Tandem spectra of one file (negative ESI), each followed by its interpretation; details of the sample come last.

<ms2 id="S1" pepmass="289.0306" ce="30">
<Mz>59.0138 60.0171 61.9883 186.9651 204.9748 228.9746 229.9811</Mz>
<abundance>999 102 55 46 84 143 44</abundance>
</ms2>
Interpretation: Unknown. The spectrum may be mixed. Eluted at 1316 s.

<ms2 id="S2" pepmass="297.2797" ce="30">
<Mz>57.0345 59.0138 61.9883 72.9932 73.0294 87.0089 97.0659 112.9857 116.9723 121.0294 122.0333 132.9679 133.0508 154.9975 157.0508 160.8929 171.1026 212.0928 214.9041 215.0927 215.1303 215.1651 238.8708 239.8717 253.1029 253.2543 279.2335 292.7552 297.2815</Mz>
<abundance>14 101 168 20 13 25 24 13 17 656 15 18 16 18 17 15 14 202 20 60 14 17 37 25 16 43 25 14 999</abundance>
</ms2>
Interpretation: The ion is C19H37O2-. The spectrum may be mixed. Eluted at 1316 s.

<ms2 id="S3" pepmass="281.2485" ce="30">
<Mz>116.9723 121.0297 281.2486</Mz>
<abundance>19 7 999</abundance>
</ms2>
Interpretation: Tentative composition C18H33O2-. This scan alone may not settle the call. Eluted at 1317 s.

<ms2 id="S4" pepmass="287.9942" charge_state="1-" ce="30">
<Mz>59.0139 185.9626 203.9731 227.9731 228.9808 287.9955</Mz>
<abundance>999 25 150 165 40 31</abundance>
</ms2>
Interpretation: Candidate ion formulas, none certain: C8H8N3O5P2- 0.67; C6H11NO8PS- 0.14. Top candidate: [M-H]- of C8H9N3O5P2. If C8H8N3O5P2-: peaks explained: 227.9731 C6H4N3O3P2-, 203.9731 C4H4N3O3P2-, 59.0139 C2H3O2-. Neutral losses: C2H4O2 to 227.9731. Eluted at 1317 s.

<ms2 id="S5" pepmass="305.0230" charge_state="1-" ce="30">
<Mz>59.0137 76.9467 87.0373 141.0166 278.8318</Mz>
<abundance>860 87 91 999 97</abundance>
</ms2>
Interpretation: Likely salt cluster ion: C8H12O8Na3-. This scan alone may not settle the call. Eluted at 1318 s.

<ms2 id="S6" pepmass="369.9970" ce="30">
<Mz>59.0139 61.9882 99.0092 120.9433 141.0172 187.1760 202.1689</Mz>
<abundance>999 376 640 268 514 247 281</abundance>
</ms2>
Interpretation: Not annotated. The spectrum may be mixed. Eluted at 1318 s.

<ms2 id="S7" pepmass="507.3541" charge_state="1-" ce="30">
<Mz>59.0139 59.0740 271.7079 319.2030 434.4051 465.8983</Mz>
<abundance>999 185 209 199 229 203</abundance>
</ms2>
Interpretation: Candidate ion formulas, none certain: C27H47N4O5- 0.24. Eluted at 1318 s.

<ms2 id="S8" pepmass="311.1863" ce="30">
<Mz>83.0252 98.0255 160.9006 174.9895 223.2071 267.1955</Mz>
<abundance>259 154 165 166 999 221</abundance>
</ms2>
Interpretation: The ion is C17H27O5-. This scan alone may not settle the call. The spectrum may be mixed. Eluted at 1318 s.
Peak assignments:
m/z 223.2071 C15H27O- (C2O4 lost)
m/z 267.1955 C16H27O3- (CO2 lost)

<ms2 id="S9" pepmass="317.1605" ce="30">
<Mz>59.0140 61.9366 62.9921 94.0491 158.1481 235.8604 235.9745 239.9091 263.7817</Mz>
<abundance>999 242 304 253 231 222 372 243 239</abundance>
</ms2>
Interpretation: Tentative composition C15H25O7-. This scan alone may not settle the call. Some main peaks are unassigned, so the spectrum may be mixed. Eluted at 1318 s.

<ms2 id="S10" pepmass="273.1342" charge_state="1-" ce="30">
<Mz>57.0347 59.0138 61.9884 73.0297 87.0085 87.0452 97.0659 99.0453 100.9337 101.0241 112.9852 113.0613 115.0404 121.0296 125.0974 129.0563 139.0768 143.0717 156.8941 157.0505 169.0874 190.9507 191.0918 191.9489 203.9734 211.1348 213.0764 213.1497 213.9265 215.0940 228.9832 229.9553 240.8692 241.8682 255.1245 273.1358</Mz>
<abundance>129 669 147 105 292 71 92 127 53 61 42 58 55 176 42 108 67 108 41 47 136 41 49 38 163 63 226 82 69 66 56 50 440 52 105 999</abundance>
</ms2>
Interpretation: Tentative composition C13H21O6-. Eluted at 1318 s.
Peak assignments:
m/z 57.0347 C3H5O-
m/z 59.0138 C2H3O2-
m/z 73.0297 C3H5O2-
m/z 87.0085 C3H3O3-
m/z 87.0452 C4H7O2-
m/z 97.0659 C6H9O-
m/z 99.0453 C5H7O2-
m/z 101.0241 C4H5O3-
m/z 113.0613 C6H9O2-
m/z 115.0404 C5H7O3-
m/z 121.0296 C7H5O2-
m/z 125.0974 C8H13O-
m/z 129.0563 C6H9O3-
m/z 139.0768 C8H11O2-
m/z 143.0717 C7H11O3-
m/z 157.0505 C7H9O4-
m/z 169.0874 C9H13O3-
m/z 191.0918 C8H15O5- (C5H6O lost)
m/z 211.1348 C12H19O3- (CH2O3 lost)
m/z 213.0764 C10H13O5- (C3H8O lost)
m/z 255.1245 C13H19O5- (H2O lost)
m/z 273.1358 C13H21O6- (precursor)

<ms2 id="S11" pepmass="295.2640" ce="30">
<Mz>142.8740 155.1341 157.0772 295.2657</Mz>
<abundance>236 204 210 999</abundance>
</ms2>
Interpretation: Tentative composition C19H35O2-. This scan alone may not settle the call. Eluted at 1318 s.

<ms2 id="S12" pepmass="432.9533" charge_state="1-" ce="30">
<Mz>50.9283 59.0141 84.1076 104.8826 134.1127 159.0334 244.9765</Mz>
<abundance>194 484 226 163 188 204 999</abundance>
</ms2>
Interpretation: Reads as inorganic or metal-containing ion. This scan alone may not settle the call. Eluted at 1318 s.

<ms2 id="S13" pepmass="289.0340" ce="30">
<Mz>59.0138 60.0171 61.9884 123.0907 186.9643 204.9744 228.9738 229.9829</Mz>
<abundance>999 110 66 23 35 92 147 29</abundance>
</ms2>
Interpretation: Unknown. The spectrum may be mixed. Eluted at 1319 s.

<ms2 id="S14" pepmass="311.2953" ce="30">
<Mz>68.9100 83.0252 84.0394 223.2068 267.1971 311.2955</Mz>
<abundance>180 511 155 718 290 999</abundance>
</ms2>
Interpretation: Tentative composition C20H39O2-. The spectrum may be mixed. Eluted at 1319 s.

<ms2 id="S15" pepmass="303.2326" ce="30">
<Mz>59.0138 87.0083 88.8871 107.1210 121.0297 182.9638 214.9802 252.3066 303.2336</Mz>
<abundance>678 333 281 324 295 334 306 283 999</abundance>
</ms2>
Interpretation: Tentative composition C20H31O2-. The spectrum may be mixed. Eluted at 1319 s.

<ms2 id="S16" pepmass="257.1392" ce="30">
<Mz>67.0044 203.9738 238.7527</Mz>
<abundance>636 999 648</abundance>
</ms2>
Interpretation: Tentative composition C13H21O5-. This ion alone may not settle the call. The spectrum may be mixed. Eluted at 1319 s.

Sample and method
Sample origin: Caenorhabditis elegans
Instrument: Thermo Orbitrap ID-X Tribrid
Time: day 1 adult
Material: whole worms (day 1 adults)
Method: negative mode lipidomics, C18
Medium: NGM plates with OP50, 51 mM NaCl
Genotype: osm-8(dr170) mutant
This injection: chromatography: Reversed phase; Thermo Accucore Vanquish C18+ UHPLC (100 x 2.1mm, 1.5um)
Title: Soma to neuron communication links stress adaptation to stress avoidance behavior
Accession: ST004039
